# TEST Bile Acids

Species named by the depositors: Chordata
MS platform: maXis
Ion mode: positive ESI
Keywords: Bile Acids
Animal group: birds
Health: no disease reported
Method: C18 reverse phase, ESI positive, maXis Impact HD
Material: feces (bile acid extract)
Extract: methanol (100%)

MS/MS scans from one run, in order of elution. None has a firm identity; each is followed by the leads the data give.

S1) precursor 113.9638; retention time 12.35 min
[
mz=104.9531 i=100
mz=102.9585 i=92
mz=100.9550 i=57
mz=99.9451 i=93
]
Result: Reads as inorganic or metal-containing ion. Estimated probability 0.80.

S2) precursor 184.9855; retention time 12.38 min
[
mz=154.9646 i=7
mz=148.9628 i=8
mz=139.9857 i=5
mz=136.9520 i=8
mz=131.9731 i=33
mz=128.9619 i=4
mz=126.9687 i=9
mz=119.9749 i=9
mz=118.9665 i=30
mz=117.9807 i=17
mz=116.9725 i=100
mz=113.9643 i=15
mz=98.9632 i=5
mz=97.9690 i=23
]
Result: Reads as inorganic or metal-containing ion. Estimated probability 0.80.

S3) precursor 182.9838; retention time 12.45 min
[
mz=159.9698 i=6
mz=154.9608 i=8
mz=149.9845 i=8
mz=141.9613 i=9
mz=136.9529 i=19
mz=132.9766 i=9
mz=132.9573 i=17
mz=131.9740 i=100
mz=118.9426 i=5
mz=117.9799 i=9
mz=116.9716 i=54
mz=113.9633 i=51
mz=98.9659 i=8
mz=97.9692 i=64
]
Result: Reads as inorganic or metal-containing ion. Estimated probability 0.80.
